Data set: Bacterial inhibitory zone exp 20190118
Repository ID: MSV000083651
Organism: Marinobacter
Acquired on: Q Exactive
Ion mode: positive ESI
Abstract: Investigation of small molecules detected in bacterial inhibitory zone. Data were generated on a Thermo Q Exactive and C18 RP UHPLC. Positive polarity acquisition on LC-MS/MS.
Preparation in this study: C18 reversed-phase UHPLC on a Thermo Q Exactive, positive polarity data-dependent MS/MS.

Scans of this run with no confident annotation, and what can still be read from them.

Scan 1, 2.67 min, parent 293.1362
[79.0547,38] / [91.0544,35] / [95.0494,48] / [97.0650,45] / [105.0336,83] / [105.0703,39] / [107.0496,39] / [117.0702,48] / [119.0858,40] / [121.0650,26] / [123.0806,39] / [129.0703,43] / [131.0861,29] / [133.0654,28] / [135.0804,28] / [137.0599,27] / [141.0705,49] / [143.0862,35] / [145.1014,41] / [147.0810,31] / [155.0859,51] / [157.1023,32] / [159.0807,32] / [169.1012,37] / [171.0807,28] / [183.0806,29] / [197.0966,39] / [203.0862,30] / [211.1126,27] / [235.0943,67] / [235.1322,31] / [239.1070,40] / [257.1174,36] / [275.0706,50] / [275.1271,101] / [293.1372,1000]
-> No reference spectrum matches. No formula scored well. Neutral losses: H2O to 275.1271. By mass alone: 157.1023 C12H13+, 155.0859 C12H11+, 145.1014 C11H13+, 143.0862 C11H11+, 141.0705 C11H9+, 131.0861 C10H11+, 129.0703 C10H9+, 119.0858 C9H11+, 117.0702 C9H9+, 105.0703 C8H9+, 91.0544 C7H7+, 79.0547 C6H7+. Commonly read as 91.0544 (benzyl or tropylium), though other structures fit.

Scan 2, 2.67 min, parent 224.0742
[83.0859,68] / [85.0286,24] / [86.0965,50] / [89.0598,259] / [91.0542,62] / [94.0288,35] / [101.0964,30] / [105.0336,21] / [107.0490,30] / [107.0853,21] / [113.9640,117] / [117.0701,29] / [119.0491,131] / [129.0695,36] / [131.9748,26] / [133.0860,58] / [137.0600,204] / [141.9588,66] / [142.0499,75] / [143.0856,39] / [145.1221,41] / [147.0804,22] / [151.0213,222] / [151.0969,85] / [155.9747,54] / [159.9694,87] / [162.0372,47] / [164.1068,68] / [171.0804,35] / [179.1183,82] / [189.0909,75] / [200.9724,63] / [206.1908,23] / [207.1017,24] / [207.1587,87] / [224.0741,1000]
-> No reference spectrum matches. No formula scored well. By mass alone: 143.0856 C11H11+, 117.0701 C9H9+, 91.0542 C7H7+, 86.0965 C5H12N+, 85.0286 C4H5O2+, 83.0859 C6H11+. Commonly read as 91.0542 (benzyl or tropylium), 86.0965 (leucine or isoleucine immonium), though other structures fit.

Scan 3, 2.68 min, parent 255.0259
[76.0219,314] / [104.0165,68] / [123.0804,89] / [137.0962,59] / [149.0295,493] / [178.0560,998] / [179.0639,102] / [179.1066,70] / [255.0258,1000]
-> Tentative composition C10H11N2O2S2+.
Peaks: 76.0219 C2H6NS+; 104.0165 C3H6NOS+; 123.0804 C8H11O+; 179.0639 C9H11N2S+; 255.0258 precursor

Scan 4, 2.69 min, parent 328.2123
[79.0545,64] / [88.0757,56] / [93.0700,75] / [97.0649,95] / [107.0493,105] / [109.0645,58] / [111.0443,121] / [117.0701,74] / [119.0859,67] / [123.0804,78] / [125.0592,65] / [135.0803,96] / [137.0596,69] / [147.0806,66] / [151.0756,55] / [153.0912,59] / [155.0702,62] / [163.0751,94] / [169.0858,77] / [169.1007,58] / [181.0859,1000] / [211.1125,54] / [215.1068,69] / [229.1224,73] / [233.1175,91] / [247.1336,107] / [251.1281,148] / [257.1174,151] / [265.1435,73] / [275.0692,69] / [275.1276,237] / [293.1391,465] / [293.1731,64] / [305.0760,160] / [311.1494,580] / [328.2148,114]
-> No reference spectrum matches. No formula scored well. By mass alone: 119.0859 C9H11+, 117.0701 C9H9+, 93.0700 C7H9+, 88.0757 C4H10NO+, 79.0545 C6H7+.

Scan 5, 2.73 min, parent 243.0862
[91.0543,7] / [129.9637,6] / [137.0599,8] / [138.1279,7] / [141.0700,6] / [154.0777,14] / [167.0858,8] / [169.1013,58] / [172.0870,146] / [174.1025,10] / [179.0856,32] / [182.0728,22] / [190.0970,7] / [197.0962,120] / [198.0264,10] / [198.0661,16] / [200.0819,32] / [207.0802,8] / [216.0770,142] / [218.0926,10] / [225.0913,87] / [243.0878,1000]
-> Reads as calcium adduct ion (CaC9H19N2OS+).

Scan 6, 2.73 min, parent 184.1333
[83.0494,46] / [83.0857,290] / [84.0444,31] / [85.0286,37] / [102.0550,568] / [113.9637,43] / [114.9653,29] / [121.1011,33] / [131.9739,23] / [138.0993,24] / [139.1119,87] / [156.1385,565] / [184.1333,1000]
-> Likely formula C10H17NO2 ([M+H]+, ion C10H18NO2+).
Peaks: 83.0494 C5H7O+; 83.0857 C6H11+; 84.0444 C4H6NO+; 85.0286 C4H5O2+; 102.0550 C4H8NO2+; 121.1011 C9H13+; 139.1119 C9H15O+; 156.1385 C9H18NO+; 184.1333 precursor

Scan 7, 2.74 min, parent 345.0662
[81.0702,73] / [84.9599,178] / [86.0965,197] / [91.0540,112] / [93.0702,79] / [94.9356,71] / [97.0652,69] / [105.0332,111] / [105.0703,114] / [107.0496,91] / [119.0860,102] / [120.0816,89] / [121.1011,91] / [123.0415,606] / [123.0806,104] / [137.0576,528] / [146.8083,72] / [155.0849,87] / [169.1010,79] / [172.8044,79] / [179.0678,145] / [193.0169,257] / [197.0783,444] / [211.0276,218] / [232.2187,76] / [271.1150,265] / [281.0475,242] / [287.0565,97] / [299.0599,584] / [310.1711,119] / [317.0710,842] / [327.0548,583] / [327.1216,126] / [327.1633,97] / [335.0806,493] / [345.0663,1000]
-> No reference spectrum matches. Candidate ion formulas, none certain: C15H13N4O4S+ (78% of fragment height). Neutral losses: H2O to 327.0548, CO to 317.0710, CH2O2 to 299.0599. By mass alone: 120.0816 C8H10N+, 119.0860 C9H11+, 105.0703 C8H9+, 93.0702 C7H9+, 86.0965 C5H12N+, 81.0702 C6H9+. Commonly read as 86.0965 (leucine or isoleucine immonium), though other structures fit.

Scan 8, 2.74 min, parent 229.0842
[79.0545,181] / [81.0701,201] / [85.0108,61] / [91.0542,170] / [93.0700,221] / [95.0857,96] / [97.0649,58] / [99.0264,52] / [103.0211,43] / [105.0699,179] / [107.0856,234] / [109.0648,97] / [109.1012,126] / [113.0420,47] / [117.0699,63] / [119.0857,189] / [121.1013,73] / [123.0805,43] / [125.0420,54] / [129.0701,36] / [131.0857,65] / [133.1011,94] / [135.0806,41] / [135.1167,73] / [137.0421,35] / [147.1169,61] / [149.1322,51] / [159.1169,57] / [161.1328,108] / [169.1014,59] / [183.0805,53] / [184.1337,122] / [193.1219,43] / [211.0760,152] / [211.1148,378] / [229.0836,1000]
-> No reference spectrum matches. No formula scored well. Neutral losses: CH2O2 to 183.0805. By mass alone: 169.1014 C13H13+, 131.0857 C10H11+, 129.0701 C10H9+, 121.1013 C9H13+, 119.0857 C9H11+, 117.0699 C9H9+, 109.1012 C8H13+, 107.0856 C8H11+, 105.0699 C8H9+, 95.0857 C7H11+, 93.0700 C7H9+, 91.0542 C7H7+, 81.0701 C6H9+, 79.0545 C6H7+. Commonly read as 91.0542 (benzyl or tropylium), though other structures fit.
